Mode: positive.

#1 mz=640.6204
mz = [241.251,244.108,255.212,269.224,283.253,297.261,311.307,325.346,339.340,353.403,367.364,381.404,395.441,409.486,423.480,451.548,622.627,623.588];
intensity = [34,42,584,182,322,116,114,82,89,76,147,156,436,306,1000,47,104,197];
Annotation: Best ion formula, uncertain: C40H82NO4+. RT = 4144 s

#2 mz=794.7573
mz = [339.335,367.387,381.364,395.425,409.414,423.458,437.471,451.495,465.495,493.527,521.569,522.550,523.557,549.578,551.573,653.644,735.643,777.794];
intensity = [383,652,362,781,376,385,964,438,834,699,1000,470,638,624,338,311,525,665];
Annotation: Best ion formula, uncertain: C50H100NO5+. RT = 4145 s

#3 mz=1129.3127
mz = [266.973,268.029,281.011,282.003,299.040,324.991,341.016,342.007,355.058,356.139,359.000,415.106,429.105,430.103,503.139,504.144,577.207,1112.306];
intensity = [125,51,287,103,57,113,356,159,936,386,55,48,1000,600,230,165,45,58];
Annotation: Reads as siloxane background ion. This scan alone may not settle the call. Estimated probability 0.93. RT = 4136 s

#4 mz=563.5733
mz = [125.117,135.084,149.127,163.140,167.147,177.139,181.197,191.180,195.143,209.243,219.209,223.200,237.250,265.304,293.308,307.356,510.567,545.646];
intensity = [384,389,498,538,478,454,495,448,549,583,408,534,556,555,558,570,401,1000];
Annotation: Best ion formula, uncertain: C38H75O2+. This scan alone may not settle the call. RT = 4130 s

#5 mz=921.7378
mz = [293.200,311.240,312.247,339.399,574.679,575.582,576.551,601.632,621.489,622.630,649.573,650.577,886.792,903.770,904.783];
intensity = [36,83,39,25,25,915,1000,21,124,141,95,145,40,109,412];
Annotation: Best ion formula, uncertain: C54H102N2O7P+. Another ion of the same compound would help confirm this. RT = 4161 s

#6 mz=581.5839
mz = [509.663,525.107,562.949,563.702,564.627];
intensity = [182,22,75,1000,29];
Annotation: Reads as inorganic or metal-containing ion. Estimated probability 0.65. RT = 4131 s

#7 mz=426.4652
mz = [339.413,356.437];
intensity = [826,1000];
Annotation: The ion is C28H60NO+. This scan alone may not settle the call. RT = 4097 s

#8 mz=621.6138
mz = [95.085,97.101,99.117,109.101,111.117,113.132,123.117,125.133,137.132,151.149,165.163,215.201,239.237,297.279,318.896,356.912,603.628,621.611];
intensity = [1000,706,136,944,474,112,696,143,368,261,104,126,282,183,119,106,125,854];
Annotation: Formula candidates: C41H81O3+ (score 0.53, explains 87%). If right, neutral C41H80O3, [M+H]+. Assuming C41H81O3+: fragments: 297.279 C19H37O2+, 239.237 C16H31O+, 215.201 C13H27O2+, 165.163 C12H21+, 151.149 C11H19+, 137.132 C10H17+, 125.133 C9H17+, 123.117 C9H15+, 113.132 C8H17+, 111.117 C8H15+, 109.101 C8H13+, 99.117 C7H15+, 97.101 C7H13+, 95.085 C7H11+. RT = 4101 s

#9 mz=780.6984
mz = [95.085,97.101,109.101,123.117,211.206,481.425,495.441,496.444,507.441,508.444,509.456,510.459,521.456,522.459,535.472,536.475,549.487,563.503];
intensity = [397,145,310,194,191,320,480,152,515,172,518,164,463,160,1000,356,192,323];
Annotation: Fragments with one fitting formula: 123.117 C9H15+, 109.101 C8H13+, 97.101 C7H13+, 95.085 C7H11+. RT = 4145 s

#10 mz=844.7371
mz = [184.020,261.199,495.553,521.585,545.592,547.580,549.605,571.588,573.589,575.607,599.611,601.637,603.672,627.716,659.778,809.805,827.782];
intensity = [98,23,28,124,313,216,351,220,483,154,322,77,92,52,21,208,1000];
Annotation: Best ion formula, uncertain: C53H98NO6+. This scan alone may not settle the call. RT = 4152 s

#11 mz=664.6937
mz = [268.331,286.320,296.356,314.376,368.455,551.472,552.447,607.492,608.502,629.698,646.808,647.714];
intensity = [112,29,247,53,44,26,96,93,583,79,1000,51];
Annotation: The ion is C44H90NO2+. This scan alone may not settle the call. Much of the strong signal is not assigned to this ion. RT = 4100 s

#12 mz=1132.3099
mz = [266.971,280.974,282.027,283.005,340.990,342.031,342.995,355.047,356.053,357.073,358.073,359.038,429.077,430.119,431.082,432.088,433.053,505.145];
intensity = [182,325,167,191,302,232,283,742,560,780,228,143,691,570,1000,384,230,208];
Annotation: Reads as siloxane background ion. This scan alone may not settle the call. Estimated probability 0.93. RT = 4137 s

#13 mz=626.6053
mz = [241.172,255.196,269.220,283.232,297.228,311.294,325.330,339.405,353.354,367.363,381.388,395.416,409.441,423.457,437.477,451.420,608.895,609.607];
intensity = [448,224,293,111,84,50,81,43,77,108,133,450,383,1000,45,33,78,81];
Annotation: Best ion formula, uncertain: C39H80NO4+. This scan alone may not settle the call. Estimated probability 0.80. RT = 4110 s.
Assigned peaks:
255.196: C15H27O3+
311.294: C20H39O2+
409.441: C28H57O+
423.457: C29H59O+

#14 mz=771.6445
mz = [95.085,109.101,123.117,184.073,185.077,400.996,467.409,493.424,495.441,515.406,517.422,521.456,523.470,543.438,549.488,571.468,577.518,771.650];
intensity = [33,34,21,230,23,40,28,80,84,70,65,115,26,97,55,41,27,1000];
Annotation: Fragments with one fitting formula: 123.117 C9H15+, 109.101 C8H13+, 95.085 C7H11+. RT = 4127 s

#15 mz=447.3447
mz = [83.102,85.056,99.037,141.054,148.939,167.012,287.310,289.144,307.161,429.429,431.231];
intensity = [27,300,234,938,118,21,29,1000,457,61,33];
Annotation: Best ion formula, uncertain: C28H47O4+. Much of the strong signal is not assigned to this ion. RT = 4162 s

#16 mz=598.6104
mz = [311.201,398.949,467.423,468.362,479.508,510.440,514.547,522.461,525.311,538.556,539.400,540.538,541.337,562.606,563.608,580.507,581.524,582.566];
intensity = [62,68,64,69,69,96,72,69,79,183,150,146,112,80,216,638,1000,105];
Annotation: Best ion formula, uncertain: C38H80NO3+. This scan alone may not settle the call. RT = 4132 s

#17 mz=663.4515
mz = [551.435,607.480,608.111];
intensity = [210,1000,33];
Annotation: The ion is C42H64O4P+. This scan alone may not settle the call. Much of the strong signal is not assigned to this ion. RT = 4101 s

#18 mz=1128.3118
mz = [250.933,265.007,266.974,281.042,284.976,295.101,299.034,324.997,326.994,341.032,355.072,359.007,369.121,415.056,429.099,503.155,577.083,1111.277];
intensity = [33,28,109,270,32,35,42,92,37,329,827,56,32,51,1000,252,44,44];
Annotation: Reads as siloxane background ion. This scan alone may not settle the call. Estimated probability 0.93. RT = 4136 s

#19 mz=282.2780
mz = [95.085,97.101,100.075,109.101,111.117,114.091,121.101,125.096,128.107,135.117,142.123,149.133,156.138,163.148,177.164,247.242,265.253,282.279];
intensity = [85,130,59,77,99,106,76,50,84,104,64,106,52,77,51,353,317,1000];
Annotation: A weak lead: FA 18:1 amide, C18H35NO, [M+H]+. Estimated probability 0.61. RT = 4114 s.
Assigned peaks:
95.085: C7H11+ (C11H25NO lost)
97.101: C7H13+ (C11H23NO lost)
100.075: C5H10NO+ (C13H26 lost)
109.101: C8H13+ (C10H23NO lost)
111.117: C8H15+ (C10H21NO lost)
114.091: C6H12NO+ (C12H24 lost)
121.101: C9H13+ (C9H23NO lost)
125.096: C8H13O+ (C10H23N lost)
128.107: C7H14NO+ (C11H22 lost)
135.117: C10H15+ (C8H21NO lost)
142.123: C8H16NO+ (C10H20 lost)
149.133: C11H17+ (C7H19NO lost)
156.138: C9H18NO+ (C9H18 lost)
247.242: C18H31+ (H2O + NH3 lost)
265.253: C18H33O+ (NH3 lost)
282.279: C18H36NO+ (precursor)

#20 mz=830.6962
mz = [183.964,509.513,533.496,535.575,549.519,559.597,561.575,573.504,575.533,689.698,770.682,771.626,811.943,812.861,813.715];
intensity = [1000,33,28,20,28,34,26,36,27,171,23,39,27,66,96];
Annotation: Best ion formula, uncertain: C48H97NO7P+. Estimated probability 0.55. RT = 4133 s.
Assigned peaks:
183.964: C2H3NO7P+

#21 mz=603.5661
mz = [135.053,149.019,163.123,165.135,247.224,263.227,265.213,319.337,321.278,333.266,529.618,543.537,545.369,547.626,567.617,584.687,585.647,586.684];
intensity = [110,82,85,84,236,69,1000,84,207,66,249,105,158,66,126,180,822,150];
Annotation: Best ion formula, uncertain: C38H76NaO3+. Another ion of the same compound would help confirm this. RT = 4134 s

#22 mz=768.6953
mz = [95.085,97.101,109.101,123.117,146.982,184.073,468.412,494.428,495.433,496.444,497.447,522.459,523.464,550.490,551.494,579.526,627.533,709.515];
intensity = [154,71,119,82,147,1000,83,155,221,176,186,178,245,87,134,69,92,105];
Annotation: Fragments with one fitting formula: 123.117 C9H15+, 109.101 C8H13+, 97.101 C7H13+, 95.085 C7H11+. RT = 4125 s

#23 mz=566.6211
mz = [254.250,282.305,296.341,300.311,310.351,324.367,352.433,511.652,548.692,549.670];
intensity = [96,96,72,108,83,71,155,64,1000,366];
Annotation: Reads as inorganic or metal-containing ion. Estimated probability 0.80. RT = 4123 s

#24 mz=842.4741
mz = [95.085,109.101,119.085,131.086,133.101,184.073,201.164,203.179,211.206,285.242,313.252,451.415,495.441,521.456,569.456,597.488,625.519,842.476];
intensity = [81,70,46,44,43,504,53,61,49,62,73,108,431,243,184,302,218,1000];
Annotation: Fragments with one fitting formula: 133.101 C10H13+, 131.086 C10H11+, 119.085 C9H11+, 109.101 C8H13+, 95.085 C7H11+. RT = 4118 s

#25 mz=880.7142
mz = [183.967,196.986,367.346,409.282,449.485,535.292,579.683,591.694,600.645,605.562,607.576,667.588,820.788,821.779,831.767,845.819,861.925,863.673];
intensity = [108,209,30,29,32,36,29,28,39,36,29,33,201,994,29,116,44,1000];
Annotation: Best ion formula, uncertain: C52H99NO7P+. This scan alone may not settle the call. RT = 4157 s

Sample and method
Source: Homo sapiens
Instrument: LTQ Orbitrap Velos
Preparation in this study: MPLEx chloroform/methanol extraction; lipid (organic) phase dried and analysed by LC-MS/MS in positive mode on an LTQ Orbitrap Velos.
Sample: method: lipidomics, positive mode; material: Calu-3 2B4 cells; treatment: MERS-CoV delta35 mutant infection; time: 7 hours
Project: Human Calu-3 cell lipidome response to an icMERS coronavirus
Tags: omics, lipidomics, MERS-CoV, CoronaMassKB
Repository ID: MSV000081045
